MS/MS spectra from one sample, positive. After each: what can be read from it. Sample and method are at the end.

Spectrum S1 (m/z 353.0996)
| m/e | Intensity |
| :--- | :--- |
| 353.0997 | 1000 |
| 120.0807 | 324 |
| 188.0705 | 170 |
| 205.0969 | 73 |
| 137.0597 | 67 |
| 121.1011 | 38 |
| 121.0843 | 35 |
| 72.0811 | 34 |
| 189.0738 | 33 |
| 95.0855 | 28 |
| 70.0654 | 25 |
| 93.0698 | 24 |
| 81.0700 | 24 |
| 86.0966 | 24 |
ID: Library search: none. No confident formula. By mass alone: 121.1011 C9H13+, 120.0807 C8H10N+, 72.0811 C4H10N+. tR 2.9 min.

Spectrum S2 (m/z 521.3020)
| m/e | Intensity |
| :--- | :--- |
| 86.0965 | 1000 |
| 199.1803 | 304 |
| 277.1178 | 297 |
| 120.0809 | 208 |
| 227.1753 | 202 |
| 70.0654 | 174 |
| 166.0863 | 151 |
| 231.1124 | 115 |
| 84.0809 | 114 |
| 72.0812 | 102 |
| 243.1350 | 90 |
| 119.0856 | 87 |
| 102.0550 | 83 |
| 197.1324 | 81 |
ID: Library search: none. No confident formula. By mass alone: 120.0809 C8H10N+, 86.0965 C5H12N+, 70.0654 C4H8N+. tR 2.9 min.

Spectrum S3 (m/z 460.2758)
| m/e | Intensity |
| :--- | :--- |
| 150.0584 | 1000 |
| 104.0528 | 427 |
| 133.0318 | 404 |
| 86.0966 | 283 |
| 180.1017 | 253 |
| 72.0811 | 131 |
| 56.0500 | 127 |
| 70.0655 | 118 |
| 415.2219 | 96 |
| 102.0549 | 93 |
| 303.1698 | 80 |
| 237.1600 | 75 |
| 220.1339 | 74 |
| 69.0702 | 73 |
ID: Fragment formulas: 180.1017 C10H14NO2+, 150.0584 C5H12NO2S+, 133.0318 C5H9O2S+, 104.0528 C4H10NS+, 86.0966 C5H12N+, 72.0811 C4H10N+. Best ion formula, uncertain: C23H42NO6S+. Estimated probability 0.76. tR 2.8 min.

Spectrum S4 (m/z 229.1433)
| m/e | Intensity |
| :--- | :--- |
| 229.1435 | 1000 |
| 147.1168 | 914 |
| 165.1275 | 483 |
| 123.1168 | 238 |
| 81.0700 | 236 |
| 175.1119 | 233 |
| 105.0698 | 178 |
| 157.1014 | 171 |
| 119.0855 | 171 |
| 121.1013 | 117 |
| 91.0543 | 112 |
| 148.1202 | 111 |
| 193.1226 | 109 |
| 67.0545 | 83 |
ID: Likely the lipid FA 12:2;O2 (C12H20O4, [M+H]+). Estimated probability 0.77. tR 2.9 min.

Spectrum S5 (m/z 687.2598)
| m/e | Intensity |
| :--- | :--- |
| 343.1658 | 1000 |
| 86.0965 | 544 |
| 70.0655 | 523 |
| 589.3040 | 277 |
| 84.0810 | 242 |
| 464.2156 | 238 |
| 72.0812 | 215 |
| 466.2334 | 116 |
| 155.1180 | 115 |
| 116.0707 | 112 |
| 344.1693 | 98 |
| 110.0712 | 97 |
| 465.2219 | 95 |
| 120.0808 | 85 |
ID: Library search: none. No confident formula. By mass alone: 86.0965 C5H12N+, 84.0810 C5H10N+, 70.0655 C4H8N+. tR 2.7 min.

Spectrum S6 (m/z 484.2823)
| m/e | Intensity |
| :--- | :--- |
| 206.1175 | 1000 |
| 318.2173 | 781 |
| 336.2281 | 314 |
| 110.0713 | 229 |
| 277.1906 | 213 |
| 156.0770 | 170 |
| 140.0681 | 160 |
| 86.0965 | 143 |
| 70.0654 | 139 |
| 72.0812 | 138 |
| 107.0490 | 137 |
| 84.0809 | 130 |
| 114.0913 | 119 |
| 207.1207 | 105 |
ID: Ion C27H38N3O5+, likely [M+H]+ of C27H37N3O5; structure open. This scan alone may not settle the call. Estimated probability 0.75. tR 2.8 min.
Possible structures for C27H37N3O5 [M+H]+ (probability): 0.46 CC(=O)NCCCCN(CCCNC(=O)CCc1ccc(O)cc1)C(=O)CCc1ccc(O)cc1; 0.54 other

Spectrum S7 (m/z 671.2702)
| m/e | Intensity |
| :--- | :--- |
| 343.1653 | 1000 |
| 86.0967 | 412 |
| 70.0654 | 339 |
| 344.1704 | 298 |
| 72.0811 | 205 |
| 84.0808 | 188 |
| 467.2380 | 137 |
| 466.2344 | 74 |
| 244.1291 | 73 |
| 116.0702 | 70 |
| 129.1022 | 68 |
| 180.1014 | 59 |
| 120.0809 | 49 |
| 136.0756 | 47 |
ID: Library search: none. No confident formula. By mass alone: 86.0967 C5H12N+, 72.0811 C4H10N+, 70.0654 C4H8N+. tR 2.8 min.

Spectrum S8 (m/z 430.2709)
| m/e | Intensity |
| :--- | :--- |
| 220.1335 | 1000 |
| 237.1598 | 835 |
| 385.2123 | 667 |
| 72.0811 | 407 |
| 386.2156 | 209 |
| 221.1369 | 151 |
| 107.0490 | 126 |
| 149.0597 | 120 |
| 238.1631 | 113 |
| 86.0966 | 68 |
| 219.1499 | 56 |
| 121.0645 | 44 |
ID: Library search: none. Candidate ion formulas, none certain: C24H36N3O4+ (score 0.09, explains 86%). Losses from the precursor: C2H7N to 385.2123. By mass alone: 86.0966 C5H12N+, 72.0811 C4H10N+. tR 2.9 min.

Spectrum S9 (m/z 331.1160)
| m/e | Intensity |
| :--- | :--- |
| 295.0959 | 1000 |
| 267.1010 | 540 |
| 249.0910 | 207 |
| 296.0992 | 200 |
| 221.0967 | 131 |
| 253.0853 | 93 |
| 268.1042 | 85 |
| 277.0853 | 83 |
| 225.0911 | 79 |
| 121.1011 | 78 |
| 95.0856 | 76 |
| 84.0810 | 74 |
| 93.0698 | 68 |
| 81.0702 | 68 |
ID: Best ion formula, uncertain: C16H20NaO6+. This scan alone may not settle the call. tR 2.9 min.

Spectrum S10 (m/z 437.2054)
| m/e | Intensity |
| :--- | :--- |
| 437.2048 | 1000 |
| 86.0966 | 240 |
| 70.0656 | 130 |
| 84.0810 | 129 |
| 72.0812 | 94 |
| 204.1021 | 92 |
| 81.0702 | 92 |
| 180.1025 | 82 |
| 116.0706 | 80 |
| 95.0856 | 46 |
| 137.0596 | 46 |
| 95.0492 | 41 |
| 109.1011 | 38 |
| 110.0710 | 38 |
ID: Ion C23H30N2NaO5+, likely [M+Na]+ of C23H30N2O5; structure open. This ion alone may not settle the call. Estimated probability 0.76. tR 2.8 min.

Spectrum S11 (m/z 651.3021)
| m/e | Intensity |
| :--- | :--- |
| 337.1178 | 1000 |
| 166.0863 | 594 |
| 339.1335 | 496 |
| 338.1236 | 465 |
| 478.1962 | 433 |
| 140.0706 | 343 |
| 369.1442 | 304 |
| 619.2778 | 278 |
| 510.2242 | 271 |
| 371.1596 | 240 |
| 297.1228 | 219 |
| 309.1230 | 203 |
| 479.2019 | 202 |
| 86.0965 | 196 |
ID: Ion C34H43N4O9+, likely [M+H]+ of C34H42N4O9; structure open. Estimated probability 0.87. tR 2.9 min.

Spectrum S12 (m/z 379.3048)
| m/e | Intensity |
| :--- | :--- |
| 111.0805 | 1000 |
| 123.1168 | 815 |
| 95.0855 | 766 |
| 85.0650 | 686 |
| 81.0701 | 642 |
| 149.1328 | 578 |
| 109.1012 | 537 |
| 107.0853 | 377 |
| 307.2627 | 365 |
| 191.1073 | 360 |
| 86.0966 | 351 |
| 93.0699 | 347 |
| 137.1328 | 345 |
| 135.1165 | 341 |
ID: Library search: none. No confident formula. By mass alone: 123.1168 C9H15+, 95.0855 C7H11+, 85.0650 C5H9O+. tR 2.9 min.

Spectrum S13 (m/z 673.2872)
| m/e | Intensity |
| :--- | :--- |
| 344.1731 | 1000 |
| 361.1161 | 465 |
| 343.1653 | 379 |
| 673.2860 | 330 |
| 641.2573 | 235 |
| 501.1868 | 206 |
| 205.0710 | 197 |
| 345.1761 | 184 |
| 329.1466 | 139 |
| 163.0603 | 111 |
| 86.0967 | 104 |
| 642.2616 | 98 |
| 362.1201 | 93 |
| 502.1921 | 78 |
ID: Best ion formula, uncertain: C34H42N4NaO9+. This scan alone may not settle the call. Estimated probability 0.66. tR 2.9 min.

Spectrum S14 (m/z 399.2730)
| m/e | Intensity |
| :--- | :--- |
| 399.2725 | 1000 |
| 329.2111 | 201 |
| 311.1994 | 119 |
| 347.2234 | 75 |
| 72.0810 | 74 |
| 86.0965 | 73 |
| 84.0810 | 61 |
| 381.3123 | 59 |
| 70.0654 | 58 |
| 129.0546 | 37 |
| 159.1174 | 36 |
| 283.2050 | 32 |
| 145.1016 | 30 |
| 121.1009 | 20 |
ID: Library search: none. No confident formula. By mass alone: 86.0965 C5H12N+, 84.0810 C5H10N+, 72.0810 C4H10N+. tR 2.9 min.

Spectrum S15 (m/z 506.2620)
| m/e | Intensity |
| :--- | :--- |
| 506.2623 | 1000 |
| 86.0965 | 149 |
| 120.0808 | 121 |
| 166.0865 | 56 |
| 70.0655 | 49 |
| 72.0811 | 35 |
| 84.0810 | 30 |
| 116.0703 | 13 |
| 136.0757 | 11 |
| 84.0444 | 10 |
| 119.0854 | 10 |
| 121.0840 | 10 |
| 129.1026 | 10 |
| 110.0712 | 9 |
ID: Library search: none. No confident formula. By mass alone: 120.0808 C8H10N+, 86.0965 C5H12N+, 70.0655 C4H8N+. tR 2.8 min.

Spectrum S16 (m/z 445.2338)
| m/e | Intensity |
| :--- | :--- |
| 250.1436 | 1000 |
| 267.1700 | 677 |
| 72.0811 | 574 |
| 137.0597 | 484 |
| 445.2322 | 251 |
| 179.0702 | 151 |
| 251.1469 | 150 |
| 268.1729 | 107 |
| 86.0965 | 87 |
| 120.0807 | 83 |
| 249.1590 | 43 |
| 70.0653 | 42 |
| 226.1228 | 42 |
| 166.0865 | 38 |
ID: Peaks explained: 267.1700 C14H23N2O3+, 250.1436 C14H20NO3+, 137.0597 C8H9O2+, 72.0811 C4H10N+. [M+H]+ of C24H32N2O6; best candidate, uncertain: JBIR-94, COc1cc(CCC(=O)NCCCCNC(=O)CCc2ccc(O)c(OC)c2)ccc1O. Estimated probability 0.69. tR 2.8 min.
Possible structures for C24H32N2O6 [M+H]+ (probability): 0.69 JBIR-94, COc1cc(CCC(=O)NCCCCNC(=O)CCc2ccc(O)c(OC)c2)ccc1O; 0.31 other

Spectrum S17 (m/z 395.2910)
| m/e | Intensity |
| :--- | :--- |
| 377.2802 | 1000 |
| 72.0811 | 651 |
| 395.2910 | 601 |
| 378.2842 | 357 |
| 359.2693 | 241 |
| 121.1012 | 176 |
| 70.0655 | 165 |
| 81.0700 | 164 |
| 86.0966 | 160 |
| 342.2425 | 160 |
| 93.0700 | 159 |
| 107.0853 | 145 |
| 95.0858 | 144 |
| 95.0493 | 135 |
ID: Main product ions: 377.2802 C22H37N2O3+, 72.0811 C4H10N+. Ion C22H39N2O4+, likely [M+H]+ of C22H38N2O4; structure open. Estimated probability 0.89. tR 2.8 min.

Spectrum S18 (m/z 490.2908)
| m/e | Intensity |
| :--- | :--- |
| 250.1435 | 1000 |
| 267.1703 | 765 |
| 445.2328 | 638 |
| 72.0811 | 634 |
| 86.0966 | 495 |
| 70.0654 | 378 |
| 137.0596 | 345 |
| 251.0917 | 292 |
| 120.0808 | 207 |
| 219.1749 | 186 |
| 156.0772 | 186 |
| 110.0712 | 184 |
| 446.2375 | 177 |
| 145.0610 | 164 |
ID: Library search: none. Candidate ion formulas, none certain: C26H40N3O6+ (score 0.18, explains 93%). Losses from the precursor: C2H7N to 445.2328. By mass alone: 86.0966 C5H12N+, 72.0811 C4H10N+, 70.0654 C4H8N+. tR 2.9 min.

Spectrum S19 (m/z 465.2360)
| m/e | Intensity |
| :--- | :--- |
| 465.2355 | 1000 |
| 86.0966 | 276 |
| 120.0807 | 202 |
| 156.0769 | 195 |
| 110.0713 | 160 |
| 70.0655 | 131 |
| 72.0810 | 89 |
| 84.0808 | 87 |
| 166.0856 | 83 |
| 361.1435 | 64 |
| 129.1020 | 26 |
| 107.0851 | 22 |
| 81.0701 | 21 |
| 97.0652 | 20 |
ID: Ion C25H34N2NaO5+, likely [M+Na]+ of C25H34N2O5; structure open. This ion alone may not settle the call. Estimated probability 0.71. tR 2.8 min.

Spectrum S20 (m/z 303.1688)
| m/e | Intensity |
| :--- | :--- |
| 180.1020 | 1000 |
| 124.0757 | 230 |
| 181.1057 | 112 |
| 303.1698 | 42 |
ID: Assigned ions: 180.1020 C10H14NO2+, 124.0757 C7H10NO+. Best ion formula, uncertain: C17H23N2O3+. Estimated probability 0.53. tR 2.8 min.

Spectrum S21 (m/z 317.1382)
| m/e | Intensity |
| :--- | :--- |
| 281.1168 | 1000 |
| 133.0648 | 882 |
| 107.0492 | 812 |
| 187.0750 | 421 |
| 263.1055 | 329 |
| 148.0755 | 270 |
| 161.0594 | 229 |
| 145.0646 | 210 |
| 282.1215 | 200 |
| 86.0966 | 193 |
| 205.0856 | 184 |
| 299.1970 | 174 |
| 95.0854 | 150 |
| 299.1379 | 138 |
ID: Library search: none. No confident formula. Losses from the precursor: 2 H2O to 281.1168. By mass alone: 95.0854 C7H11+, 86.0966 C5H12N+. tR 2.8 min.

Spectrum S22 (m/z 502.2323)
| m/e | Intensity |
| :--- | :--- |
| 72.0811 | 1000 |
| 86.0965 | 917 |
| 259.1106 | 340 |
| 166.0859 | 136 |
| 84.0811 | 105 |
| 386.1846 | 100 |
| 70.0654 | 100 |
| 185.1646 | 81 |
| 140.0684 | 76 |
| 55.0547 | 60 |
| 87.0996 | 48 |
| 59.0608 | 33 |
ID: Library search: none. No confident formula. By mass alone: 86.0965 C5H12N+, 84.0811 C5H10N+, 72.0811 C4H10N+. tR 2.8 min.

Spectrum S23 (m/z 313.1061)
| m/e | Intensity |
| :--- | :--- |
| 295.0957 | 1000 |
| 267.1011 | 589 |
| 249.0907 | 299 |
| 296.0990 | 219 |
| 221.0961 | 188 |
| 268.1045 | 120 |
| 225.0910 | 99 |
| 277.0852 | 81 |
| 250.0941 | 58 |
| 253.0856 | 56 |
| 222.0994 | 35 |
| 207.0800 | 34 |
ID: Assigned ions: 295.0957 C18H15O4+, 267.1011 C17H15O3+, 249.0907 C17H13O2+, 221.0961 C16H13O+. Ion C18H17O5+, likely [M+H]+ of C18H16O5; structure open. Estimated probability 0.89. tR 2.9 min.

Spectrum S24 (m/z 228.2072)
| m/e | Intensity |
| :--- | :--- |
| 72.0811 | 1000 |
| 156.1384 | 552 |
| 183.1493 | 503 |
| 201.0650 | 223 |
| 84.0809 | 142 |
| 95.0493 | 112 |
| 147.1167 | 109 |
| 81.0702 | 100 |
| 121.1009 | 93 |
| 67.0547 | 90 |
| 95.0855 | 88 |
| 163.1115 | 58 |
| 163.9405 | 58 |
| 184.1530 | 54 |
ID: Composition C12H26N3O+; not identified further. This scan alone may not settle the call. Estimated probability 0.94. tR 2.9 min.

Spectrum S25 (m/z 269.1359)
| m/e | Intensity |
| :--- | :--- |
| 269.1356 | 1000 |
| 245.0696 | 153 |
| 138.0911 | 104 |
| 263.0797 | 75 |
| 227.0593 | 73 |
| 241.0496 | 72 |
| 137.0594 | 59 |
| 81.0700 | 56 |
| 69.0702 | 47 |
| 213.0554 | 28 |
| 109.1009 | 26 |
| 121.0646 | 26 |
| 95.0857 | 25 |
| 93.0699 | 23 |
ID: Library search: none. No confident formula. By mass alone: 109.1009 C8H13+, 81.0700 C6H9+, 69.0702 C5H9+. tR 2.8 min.

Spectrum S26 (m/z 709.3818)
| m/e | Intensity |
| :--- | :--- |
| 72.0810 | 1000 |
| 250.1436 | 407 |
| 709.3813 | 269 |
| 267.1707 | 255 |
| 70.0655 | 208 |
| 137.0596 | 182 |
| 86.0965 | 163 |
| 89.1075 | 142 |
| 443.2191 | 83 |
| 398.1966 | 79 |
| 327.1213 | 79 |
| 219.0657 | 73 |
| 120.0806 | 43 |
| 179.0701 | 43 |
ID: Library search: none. No confident formula. By mass alone: 86.0965 C5H12N+, 72.0810 C4H10N+, 70.0655 C4H8N+. tR 2.8 min.

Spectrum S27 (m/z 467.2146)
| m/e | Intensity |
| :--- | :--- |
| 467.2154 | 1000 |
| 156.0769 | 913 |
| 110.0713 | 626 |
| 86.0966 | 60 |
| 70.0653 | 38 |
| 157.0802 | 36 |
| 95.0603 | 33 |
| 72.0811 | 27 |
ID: Composition C24H32N2NaO6+; not identified further. This ion alone may not settle the call. tR 2.8 min.

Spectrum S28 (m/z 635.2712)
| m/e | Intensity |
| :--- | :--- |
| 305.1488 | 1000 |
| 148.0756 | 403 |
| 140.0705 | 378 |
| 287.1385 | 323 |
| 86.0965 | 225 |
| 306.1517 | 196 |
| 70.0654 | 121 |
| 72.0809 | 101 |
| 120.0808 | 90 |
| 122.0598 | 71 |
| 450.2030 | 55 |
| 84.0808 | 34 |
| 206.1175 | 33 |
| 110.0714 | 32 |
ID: Ion C33H39N4O9+, likely [M+H]+ of C33H38N4O9; structure open. This scan alone may not settle the call. Estimated probability 0.84. tR 2.9 min.

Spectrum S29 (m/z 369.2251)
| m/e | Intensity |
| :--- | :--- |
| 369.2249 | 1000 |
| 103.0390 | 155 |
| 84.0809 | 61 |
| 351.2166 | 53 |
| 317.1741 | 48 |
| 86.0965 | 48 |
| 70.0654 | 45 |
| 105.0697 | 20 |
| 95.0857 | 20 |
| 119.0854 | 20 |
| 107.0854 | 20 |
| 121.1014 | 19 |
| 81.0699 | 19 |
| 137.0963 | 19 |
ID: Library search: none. Candidate ion formulas, none certain: C19H30N4NaO2+ (score 0.09, explains 100%). By mass alone: 103.0390 C4H7O3+, 86.0965 C5H12N+, 84.0809 C5H10N+. tR 2.8 min.

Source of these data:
Sample origin: Mus musculus
Mass spectrometer: Q Exactive
Preparation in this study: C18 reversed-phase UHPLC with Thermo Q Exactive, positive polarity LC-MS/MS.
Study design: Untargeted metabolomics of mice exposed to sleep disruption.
Treatment: sleep disruption (group not specified)
Method: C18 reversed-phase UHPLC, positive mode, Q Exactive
Strain: C57BL/6N
Project: ONR MouseStudy
